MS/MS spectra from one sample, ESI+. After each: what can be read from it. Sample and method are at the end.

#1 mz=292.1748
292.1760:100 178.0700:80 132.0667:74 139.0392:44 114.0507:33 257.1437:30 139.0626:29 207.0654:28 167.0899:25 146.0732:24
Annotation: Unknown. Elutes at 2.1 min.

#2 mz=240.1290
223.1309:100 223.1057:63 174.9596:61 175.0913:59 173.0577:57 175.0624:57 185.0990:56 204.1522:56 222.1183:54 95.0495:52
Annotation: Precursor loses H2O to 222.1183, HCl to 204.1522. Elutes at 2.4 min.

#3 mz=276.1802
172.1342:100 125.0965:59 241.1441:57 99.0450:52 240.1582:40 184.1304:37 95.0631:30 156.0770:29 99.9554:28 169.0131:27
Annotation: Precursor loses H2O + NH3 to 241.1441, 2 H2O to 240.1582. Ranked ion formulas (unconfirmed): C13H26NO5+ (47% of fragment height). Elutes at 2.8 min.

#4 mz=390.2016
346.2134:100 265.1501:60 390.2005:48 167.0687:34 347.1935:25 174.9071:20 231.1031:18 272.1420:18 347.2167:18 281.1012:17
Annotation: Precursor loses HNCO to 347.1935, CO2 to 346.2134. Elutes at 3.5 min.

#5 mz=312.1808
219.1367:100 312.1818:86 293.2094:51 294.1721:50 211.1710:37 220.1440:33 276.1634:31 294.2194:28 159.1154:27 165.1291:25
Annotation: Best ion formula, uncertain: C16H26NO5+. Elutes at 3.8 min.
Peak assignments: 312.1818: C16H26NO5+ (precursor); 294.1721: C16H24NO4+; 219.1367: C14H19O2+; 211.1710: C13H23O2+; 165.1291: C11H17O+; 159.1154: C12H15+

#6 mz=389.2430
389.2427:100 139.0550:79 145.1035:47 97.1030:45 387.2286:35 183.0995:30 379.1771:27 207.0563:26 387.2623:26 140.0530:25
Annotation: Small ions: 97.1030 C7H13+. Elutes at 4.7 min.

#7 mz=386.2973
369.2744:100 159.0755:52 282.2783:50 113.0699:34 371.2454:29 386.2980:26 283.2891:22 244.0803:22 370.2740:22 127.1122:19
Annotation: Likely formula C20H39N3O4 ([M+H]+, ion C20H40N3O4+). A better scan would help confirm this. Elutes at 5.5 min.
Peak assignments: 386.2980: C20H40N3O4+ (precursor); 370.2740: C19H36N3O4+; 369.2744: C20H37N2O4+; 282.2783: C18H36NO+; 159.0755: C6H11N2O3+; 127.1122: C8H15O+; 113.0699: C5H9N2O+

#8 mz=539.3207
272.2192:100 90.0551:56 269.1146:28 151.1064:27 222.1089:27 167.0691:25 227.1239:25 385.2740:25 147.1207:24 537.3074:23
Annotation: Small ions: 151.1064 C5H15N2O3+, 90.0551 C3H8NO2+. Elutes at 5.8 min.

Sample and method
Organism: Homo sapiens
Mass spectrometer: maXis
Study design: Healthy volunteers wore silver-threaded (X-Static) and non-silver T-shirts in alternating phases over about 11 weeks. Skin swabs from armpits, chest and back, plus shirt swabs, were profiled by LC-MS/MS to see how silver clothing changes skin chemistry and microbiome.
Time: Week 9
Clinical group: healthy
Method: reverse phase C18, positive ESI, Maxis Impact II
Material: skin swab, armpit
Study: Lululemon clothes study
Keywords: clothes, beauty
